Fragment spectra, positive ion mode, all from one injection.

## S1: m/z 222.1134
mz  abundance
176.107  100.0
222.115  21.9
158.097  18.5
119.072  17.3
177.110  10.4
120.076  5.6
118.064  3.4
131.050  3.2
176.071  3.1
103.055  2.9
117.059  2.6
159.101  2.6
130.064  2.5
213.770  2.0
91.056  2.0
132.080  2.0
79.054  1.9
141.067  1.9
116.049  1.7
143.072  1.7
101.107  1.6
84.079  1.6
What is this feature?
Tentatively 2-(2-oxopropylamino)-3-phenylpropanoic acid, CC(=O)CNC(Cc1ccccc1)C(=O)O (C12H15NO3, [M+H]+). Observed at 0.8 min.
Ranked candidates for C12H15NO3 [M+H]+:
  2-(2-oxopropylamino)-3-phenylpropanoic acid, CC(=O)CNC(Cc1ccccc1)C(=O)O, p=0.53
  other, p=0.47
Peaks:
  119.072: C8H9N+•
  158.097: C11H12N+ (loss of CH2O2 + H2O)
  176.107: C11H14NO+ (loss of CH2O2)
  222.115: precursor

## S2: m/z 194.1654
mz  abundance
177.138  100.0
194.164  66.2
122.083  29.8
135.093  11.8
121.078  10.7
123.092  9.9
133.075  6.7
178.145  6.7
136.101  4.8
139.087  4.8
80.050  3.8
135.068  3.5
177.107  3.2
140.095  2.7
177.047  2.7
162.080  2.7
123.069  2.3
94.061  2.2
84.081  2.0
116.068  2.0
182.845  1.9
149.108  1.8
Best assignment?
Likely formula C11H19N3 ([M+H]+, ion C11H20N3+). A better scan would help confirm this. Observed at 1.4 min.
Peaks:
  122.083: C7H10N2+•
  123.092: C7H11N2+ (loss of C4H9N)
  177.138: C11H17N2+ (loss of NH3)
  194.164: precursor

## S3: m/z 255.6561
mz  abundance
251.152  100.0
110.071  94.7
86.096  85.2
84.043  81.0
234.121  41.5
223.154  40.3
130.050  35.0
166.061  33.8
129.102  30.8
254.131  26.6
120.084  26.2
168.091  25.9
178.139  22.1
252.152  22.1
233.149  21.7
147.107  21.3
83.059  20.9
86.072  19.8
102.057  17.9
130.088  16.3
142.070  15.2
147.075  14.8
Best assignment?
Formula: undetermined. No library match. Observed at 1.4 min.

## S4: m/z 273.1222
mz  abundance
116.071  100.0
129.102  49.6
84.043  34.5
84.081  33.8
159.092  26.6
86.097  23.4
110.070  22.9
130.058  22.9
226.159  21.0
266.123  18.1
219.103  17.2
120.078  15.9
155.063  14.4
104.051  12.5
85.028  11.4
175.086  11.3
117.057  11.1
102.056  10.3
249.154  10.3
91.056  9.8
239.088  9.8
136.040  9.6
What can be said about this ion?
Ion formula probably C13H18N2NaO3+. Observed at 1.4 min.
Ranked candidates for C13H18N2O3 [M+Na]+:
  Lacosamide, COCC(NC(C)=O)C(=O)NCc1ccccc1, p=0.18
  other, p=0.82
Peaks:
  84.043: C2H7NNaO+
  84.081: C5H10N+
  85.028: C4H5O2+
  86.097: C5H12N+
  102.056: C4H8NO2+
  116.071: C5H10NO2+
  117.057: C8H7N+•
  120.078: C6H11NNa+
  129.102: C6H13N2O+
  159.092: C10H11N2+
  175.086: C10H11N2O+ (loss of C3H7NaO2)

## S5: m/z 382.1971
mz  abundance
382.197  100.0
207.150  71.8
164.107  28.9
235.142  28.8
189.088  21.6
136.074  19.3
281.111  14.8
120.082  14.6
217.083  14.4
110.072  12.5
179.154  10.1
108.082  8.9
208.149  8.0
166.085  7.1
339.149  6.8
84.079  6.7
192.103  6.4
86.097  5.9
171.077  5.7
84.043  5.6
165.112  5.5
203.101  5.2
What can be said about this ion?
Fragments with one fitting formula: 86.097 C5H12N+. Formula: undetermined. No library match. Observed at 1.4 min.

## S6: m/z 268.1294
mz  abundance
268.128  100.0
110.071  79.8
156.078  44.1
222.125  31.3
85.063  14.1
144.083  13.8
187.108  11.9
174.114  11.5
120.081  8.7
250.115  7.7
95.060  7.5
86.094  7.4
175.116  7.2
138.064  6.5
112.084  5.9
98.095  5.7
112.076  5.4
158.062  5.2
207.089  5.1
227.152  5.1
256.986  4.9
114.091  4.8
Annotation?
Likely formula C12H17N3O4 ([M+H]+, ion C12H18N3O4+). Observed at 1.6 min.
Peaks:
  95.060: C5H7N2+
  110.071: C5H8N3+
  114.091: C6H12NO+
  120.081: C8H10N+
  174.114: C11H14N2+•
  187.108: C8H15N2O3+ (loss of C4H3NO)
  268.128: precursor

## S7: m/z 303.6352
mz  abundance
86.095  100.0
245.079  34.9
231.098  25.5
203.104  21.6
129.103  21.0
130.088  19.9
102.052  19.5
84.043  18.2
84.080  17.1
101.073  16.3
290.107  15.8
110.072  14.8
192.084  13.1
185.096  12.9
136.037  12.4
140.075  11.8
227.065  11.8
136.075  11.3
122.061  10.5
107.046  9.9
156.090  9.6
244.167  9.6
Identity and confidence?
Fragments with one fitting formula: 86.095 C5H12N+, 84.080 C5H10N+. Formula: undetermined. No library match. Observed at 2.0 min.

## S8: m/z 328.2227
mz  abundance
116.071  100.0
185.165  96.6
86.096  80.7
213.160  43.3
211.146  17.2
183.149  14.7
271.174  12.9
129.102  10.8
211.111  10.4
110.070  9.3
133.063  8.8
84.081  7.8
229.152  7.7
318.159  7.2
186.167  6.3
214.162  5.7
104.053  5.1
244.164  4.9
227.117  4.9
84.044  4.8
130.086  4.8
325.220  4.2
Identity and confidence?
Tentatively Ile-Val-Pro, CCC(C)C(N)C(=O)NC(C(=O)N1CCCC1C(=O)O)C(C)C or a related isomer (C16H29N3O4, [M+H]+). Observed at 2.1 min.
Ranked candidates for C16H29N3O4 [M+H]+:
  Val-Leu-Pro, CC(C)CC(NC(=O)C(N)C(C)C)C(=O)N1CCCC1C(=O)O, p=0.04
  Leu-Val-Pro, CC(C)CC(N)C(=O)NC(C(=O)N1CCCC1C(=O)O)C(C)C, p=0.04
  Val-Ile-Pro, CCC(C)C(NC(=O)C(N)C(C)C)C(=O)N1CCCC1C(=O)O, p=0.03
  Ile-Val-Pro, CCC(C)C(N)C(=O)NC(C(=O)N1CCCC1C(=O)O)C(C)C, p=0.03
  other, p=0.86
Peaks:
  84.044: C4H6NO+
  84.081: C5H10N+
  86.096: C5H12N+
  110.070: C5H8N3+
  116.071: C5H10NO2+
  129.102: C6H13N2O+
  130.086: C6H12NO2+
  183.149: C10H19N2O+
  185.165: C10H21N2O+
  213.160: C11H21N2O2+
  244.164: C11H22N3O3+ (loss of C5H8O)

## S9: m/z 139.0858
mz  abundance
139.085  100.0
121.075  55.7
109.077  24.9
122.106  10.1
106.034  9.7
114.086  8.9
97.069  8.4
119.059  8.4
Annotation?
Mass differences fit H2O to 121.075. Fragments with one fitting formula: 121.075 C7H9N2+, 109.077 C6H9N2+. Formula: undetermined. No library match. Observed at 3.4 min.

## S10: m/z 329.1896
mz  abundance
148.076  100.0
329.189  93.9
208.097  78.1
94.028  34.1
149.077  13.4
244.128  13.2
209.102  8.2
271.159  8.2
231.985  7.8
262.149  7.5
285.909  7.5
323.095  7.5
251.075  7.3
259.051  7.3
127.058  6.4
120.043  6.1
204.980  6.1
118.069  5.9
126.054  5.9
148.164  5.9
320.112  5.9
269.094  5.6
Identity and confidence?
Candidate ion formulas, none certain: C16H29N2O3S+ (58% of fragment height). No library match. Observed at 3.6 min.

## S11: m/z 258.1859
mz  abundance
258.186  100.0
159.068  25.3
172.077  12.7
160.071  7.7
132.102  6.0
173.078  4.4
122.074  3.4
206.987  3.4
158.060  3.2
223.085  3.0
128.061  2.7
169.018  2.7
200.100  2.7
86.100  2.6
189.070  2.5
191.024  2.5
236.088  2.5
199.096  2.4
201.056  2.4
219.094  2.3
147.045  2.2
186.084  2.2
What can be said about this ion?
Likely formula C17H23NO ([M+H]+, ion C17H24NO+). Observed at 3.8 min.

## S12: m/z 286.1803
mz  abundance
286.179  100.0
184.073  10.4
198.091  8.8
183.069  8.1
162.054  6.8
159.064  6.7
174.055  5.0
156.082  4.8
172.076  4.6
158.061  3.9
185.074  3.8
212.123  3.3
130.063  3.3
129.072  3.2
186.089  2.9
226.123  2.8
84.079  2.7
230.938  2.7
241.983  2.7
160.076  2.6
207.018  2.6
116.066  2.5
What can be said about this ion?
Fragments with one fitting formula: 156.082 C11H10N+. Formula: undetermined. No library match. Observed at 4.0 min.

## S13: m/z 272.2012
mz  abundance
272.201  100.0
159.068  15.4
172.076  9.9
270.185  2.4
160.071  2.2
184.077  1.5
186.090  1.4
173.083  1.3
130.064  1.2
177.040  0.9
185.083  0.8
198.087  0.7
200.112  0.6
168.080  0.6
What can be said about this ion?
Tentatively 2-Nonylquinolin-4(1h)-One, CCCCCCCCCc1cc(=O)c2ccccc2[nH]1 (C18H25NO, [M+H]+). Observed at 4.2 min.
Ranked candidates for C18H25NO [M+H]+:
  2-Nonylquinolin-4(1h)-One, CCCCCCCCCc1cc(=O)c2ccccc2[nH]1, p=0.65
  3-methyl-2-octyl-1H-quinolin-4-one, CCCCCCCCc1[nH]c2ccccc2c(=O)c1C, p=0.04
  other, p=0.31
Peaks:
  130.064: C9H8N+
  159.068: C10H9NO+•
  172.076: C11H10NO+
  186.090: C12H12NO+ (loss of C6H14)
  272.201: precursor

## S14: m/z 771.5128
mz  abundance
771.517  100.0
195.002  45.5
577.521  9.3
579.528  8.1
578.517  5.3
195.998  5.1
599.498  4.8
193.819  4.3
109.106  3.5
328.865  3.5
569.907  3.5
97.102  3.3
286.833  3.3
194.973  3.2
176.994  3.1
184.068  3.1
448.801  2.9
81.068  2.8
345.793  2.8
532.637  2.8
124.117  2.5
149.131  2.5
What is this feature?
Ion formula probably C40H77NaO10P+. Observed at 7.3 min.
Peaks:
  97.102: C7H13+
  195.002: C3H9NaO6P+
  577.521: C37H69O4+
  771.517: precursor

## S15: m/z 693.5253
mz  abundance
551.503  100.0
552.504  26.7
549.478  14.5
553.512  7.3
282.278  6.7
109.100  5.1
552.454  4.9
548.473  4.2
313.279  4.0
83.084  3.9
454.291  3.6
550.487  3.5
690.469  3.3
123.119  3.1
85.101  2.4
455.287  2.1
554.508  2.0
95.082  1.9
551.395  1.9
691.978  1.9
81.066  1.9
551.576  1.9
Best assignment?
Reads as inorganic or metal-containing ion. Observed at 8.5 min.

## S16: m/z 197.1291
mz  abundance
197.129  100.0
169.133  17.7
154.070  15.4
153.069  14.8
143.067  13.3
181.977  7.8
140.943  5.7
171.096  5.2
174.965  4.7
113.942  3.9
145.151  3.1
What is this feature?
Likely formula C10H16N2O2 ([M+H]+, ion C10H17N2O2+). Observed at 10.8 min.

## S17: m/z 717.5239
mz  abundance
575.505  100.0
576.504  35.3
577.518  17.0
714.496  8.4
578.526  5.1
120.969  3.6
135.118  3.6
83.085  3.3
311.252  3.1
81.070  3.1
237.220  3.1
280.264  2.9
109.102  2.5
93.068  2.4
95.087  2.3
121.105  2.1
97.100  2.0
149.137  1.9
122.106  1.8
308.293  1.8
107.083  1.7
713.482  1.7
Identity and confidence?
Ion formula probably C39H75NO8P+. The selected precursor is its M+1 isotope peak. Observed at 11.8 min.

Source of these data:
Species: Escherichia coli
Instrument: maXis 4G
Preparation in this study: Direct injection of untreated culture supernatant (no SPE) on a maXis 4G QTOF mass spectrometer.
Setting: American Gut bloom isolates
Extract: untreated, no SPE
Method: direct injection, maXis 4G
Material: culture supernatant
Project: AMG Bloom Attack untreated supernatant
